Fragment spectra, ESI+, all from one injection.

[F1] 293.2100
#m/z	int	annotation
293.211	39	C18H29O3+ precursor
275.201	100	C18H27O2+ (loss of H2O)
257.190	34	C18H25O+ (loss of 2 H2O)
249.196	13
239.179	19	C18H23+ (loss of 3 H2O)
229.195	25	C17H25+ (loss of CH2O2 + H2O)
215.180	18	C16H23+ (loss of C2H6O3)
203.091	15
189.164	37	C14H21+
187.112	11
177.128	16	C12H17O+
165.127	16	C11H17O+
163.148	63	C12H19+
161.133	13	C12H17+
159.117	13	C12H15+
157.050	56
149.133	15	C11H17+
147.117	15	C11H15+
137.060	42	C8H9O2+
135.117	11	C10H15+
133.101	18	C10H13+
131.086	13	C10H11+
125.060	10	C7H9O2+
123.117	18	C9H15+
121.101	19	C9H13+
119.086	22	C9H11+
109.102	15	C8H13+
109.065	17	C7H9O+
107.086	21	C8H11+
105.070	11	C8H9+
95.086	22	C7H11+
93.070	25	C7H9+
83.086	17	C6H11+
81.071	33	C6H9+
79.055	16	C6H7+
67.055	17	C5H7+
Best ion formula, uncertain: C18H29O3+. Confidence 0.79. RT = 39.8 min

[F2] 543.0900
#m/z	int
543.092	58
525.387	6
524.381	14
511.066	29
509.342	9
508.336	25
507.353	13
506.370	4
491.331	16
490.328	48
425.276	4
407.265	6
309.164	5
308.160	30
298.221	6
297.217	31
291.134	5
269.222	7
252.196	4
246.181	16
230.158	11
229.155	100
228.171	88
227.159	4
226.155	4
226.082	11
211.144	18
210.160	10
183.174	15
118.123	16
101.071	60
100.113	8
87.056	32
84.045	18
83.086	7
Neutral losses: CH4O to 511.066. Small ions: 118.123 C6H16NO+, 101.071 C4H9N2O+, 100.113 C6H14N+, 87.056 C3H7N2O+, 84.045 C4H6NO+, 83.086 C6H11+. RT = 39.9 min

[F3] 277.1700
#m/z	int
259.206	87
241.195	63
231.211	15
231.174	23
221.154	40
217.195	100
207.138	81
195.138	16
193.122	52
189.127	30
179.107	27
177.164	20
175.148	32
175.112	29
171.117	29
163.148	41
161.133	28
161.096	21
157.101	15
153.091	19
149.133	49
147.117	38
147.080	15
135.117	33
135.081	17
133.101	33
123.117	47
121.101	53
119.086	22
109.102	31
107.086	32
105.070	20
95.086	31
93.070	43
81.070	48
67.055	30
Neutral losses: HCl to 241.195. Small ions: 171.117 C13H15+, 163.148 C12H19+, 161.133 C12H17+, 157.101 C12H13+, 149.133 C11H17+, 147.117 C11H15+, 135.117 C10H15+, 133.101 C10H13+, 123.117 C9H15+, 119.086 C9H11+, 109.102 C8H13+, 105.070 C8H9+, 95.086 C7H11+, 93.070 C7H9+, 81.070 C6H9+, 67.055 C5H7+. RT = 39.9 min

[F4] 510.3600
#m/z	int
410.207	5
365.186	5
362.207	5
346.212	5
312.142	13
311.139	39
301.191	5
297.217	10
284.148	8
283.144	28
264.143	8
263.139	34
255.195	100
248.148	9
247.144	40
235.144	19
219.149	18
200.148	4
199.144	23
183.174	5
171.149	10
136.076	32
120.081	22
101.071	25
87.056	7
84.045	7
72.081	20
Small ions: 136.076 C8H10NO+, 120.081 C8H10N+, 101.071 C4H9N2O+, 87.056 C3H7N2O+, 84.045 C4H6NO+, 72.081 C4H10N+. RT = 40.0 min

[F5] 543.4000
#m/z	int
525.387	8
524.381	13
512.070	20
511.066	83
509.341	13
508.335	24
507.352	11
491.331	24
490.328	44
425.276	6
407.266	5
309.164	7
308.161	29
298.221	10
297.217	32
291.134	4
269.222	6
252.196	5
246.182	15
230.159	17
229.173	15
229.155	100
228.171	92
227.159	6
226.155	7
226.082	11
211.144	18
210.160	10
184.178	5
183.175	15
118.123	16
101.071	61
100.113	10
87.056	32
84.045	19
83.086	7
Small ions: 118.123 C6H16NO+, 101.071 C4H9N2O+, 100.113 C6H14N+, 87.056 C3H7N2O+, 84.045 C4H6NO+, 83.086 C6H11+. RT = 40.1 min

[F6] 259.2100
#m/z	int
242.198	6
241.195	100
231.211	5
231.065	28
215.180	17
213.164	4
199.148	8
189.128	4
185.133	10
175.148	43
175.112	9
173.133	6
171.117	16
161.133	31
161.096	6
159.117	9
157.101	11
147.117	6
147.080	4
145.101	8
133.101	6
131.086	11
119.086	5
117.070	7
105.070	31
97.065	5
Not annotated. RT = 40.2 min

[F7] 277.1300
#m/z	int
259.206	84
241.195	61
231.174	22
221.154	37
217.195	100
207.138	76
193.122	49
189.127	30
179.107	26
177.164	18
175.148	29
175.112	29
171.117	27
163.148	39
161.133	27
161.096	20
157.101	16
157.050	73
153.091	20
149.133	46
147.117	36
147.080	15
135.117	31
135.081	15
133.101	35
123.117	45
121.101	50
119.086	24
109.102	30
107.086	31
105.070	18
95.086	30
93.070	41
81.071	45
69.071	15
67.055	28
Small ions: 171.117 C13H15+, 161.133 C12H17+, 157.101 C12H13+, 147.117 C11H15+, 147.080 C10H11O+, 135.117 C10H15+, 135.081 C9H11O+, 133.101 C10H13+, 123.117 C9H15+, 121.101 C9H13+, 119.086 C9H11+, 109.102 C8H13+, 107.086 C8H11+, 105.070 C8H9+, 95.086 C7H11+, 93.070 C7H9+, 81.071 C6H9+, 69.071 C5H9+, 67.055 C5H7+. RT = 40.2 min

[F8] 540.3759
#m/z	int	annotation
506.323	20
505.338	4
425.275	5
373.259	5	C20H37O6+
329.232	5
324.155	46	C15H22N3O5+
307.129	4
306.145	5
297.217	31	C16H29N2O3+
285.206	38	C16H29O4+
269.222	7	C15H29N2O2+
252.196	5
244.166	30	C11H22N3O3+
241.180	13	C14H25O3+
227.139	66	C11H19N2O3+
226.155	100	C11H20N3O2+
226.082	7	C9H12N3O4+
209.129	34	C11H17N2O2+
183.174	22	C12H23O+
133.086	5
116.107	4	C6H14NO+
109.102	8	C8H13+
101.071	49	C4H9N2O+
95.086	7	C7H11+
87.056	27	C3H7N2O+
84.045	14	C4H6NO+
[M+H]+ of C27H49N5O6; a weak lead is CCCCCCCCCCCC(=O)NC(CC(N)=O)C(=O)NC(CCC(N)=O)C(=O)NC(C=O)CC(C)C or something close to it. Confidence 0.57. RT = 40.3 min.
Ranked candidates for C27H49N5O6 [M+H]+: CCCCCCCCCCCC(=O)NC(CC(N)=O)C(=O)NC(CCC(N)=O)C(=O)NC(C=O)CC(C)C (0.57) | something else (0.43)

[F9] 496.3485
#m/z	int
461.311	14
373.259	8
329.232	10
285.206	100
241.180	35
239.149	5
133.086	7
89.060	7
Ion C24H50NO9+, likely [M+NH4]+ of C24H46O9; structure open. Some main peaks are unassigned, so the spectrum may be mixed. RT = 40.3 min

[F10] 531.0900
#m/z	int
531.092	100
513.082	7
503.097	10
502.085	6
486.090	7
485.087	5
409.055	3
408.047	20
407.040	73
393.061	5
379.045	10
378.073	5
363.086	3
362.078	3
Ranked ion formulas (unconfirmed): C26H20NaO11+ (score 0.70, explains 84%); C22H24ClO13+ (score 0.17, explains 84%). Top candidate: [M+Na]+ of C26H20O11. Assuming C26H20NaO11+: fragments: 513.082 C26H18NaO10+, 503.097 C25H20NaO10+, 485.087 C25H18NaO9+, 409.055 C19H14NaO9+. Neutral losses: H2O to 513.082, CO to 503.097. RT = 40.3 min

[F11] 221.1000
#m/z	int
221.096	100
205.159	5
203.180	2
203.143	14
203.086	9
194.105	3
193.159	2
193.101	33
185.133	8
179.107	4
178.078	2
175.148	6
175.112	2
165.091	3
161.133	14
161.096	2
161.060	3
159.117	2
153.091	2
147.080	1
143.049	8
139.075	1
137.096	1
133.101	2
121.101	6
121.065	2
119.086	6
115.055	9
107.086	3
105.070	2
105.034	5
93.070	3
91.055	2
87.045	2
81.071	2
Small ions: 161.133 C12H17+, 161.096 C11H13O+, 133.101 C10H13+, 121.101 C9H13+, 119.086 C9H11+, 115.055 C9H7+, 107.086 C8H11+, 105.070 C8H9+, 93.070 C7H9+, 91.055 C7H7+, 81.071 C6H9+. RT = 40.3 min

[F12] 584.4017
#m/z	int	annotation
550.349	7
532.338	6
373.258	7
341.244	20
329.232	8
324.155	83	C15H22N3O5+
323.233	9
323.171	4	C15H23N4O4+
313.248	10
306.145	6	C15H20N3O4+
296.222	4	C17H30NO3+
285.206	58
244.166	36	C11H22N3O3+
243.109	5	C9H15N4O4+
241.180	12	C14H25O3+
227.139	56	C11H19N2O3+
226.217	16	C14H28NO+
226.155	100	C11H20N3O2+
226.082	18	C9H12N3O4+
209.190	7	C14H25O+
209.129	31	C11H17N2O2+
157.061	10	C6H9N2O3+
133.086	8
129.066	6	C5H9N2O2+
115.051	18	C4H7N2O2+
101.071	34	C4H9N2O+
89.060	8
87.056	14	C3H7N2O+
84.045	10	C4H6NO+
[M+H]+ of C29H53N5O7; a weak lead is CCCCCCCCCCCC(O)CC(=O)NC(CC(N)=O)C(=O)NC(CCC(N)=O)C(=O)NC(C=O)CC(C)C or something close to it. Class: Carboxylic acids and derivatives. Confidence 0.51. RT = 40.4 min.
Ranked candidates for C29H53N5O7 [M+H]+: CCCCCCCCCCCC(O)CC(=O)NC(CC(N)=O)C(=O)NC(CCC(N)=O)C(=O)NC(C=O)CC(C)C (0.32) | something else (0.68)

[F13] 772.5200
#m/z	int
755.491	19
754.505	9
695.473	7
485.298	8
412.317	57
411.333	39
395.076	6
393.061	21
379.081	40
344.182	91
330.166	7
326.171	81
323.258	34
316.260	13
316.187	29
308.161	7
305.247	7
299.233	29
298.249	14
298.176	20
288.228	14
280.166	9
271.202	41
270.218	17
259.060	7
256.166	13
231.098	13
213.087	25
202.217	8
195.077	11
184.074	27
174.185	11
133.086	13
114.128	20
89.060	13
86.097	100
Small ions: 174.185 C10H24NO+, 133.086 C6H13O3+, 114.128 C7H16N+, 89.060 C4H9O2+, 86.097 C5H12N+. RT = 40.4 min

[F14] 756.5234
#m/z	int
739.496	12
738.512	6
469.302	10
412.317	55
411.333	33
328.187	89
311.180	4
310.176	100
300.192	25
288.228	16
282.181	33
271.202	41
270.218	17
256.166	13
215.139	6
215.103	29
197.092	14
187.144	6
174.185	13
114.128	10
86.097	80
Small ions: 174.185 C10H24NO+, 114.128 C7H16N+, 86.097 C5H12N+. RT = 40.4 min

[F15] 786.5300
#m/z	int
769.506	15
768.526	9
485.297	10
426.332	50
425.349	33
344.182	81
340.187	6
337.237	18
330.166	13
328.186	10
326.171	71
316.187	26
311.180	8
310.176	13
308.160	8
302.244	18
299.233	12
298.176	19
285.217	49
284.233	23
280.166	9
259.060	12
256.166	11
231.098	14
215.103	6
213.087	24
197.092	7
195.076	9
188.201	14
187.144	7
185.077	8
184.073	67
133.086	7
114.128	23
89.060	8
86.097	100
Best ion formula, uncertain: C42H77NO10P+. This scan alone may not settle the call. RT = 40.6 min

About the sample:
Species: Aspergillus nidulans
Instrument: Q Exactive
Preparation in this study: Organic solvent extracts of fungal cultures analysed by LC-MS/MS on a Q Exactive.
Extract: organic solvent extract
Strain: FGSC A4
Genotype: rpdA knockdown
Project: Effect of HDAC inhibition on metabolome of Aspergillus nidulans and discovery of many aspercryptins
Keywords: HDAC inhibition, natural products, Secondary Metabolites, aspercryptin, fellutamide
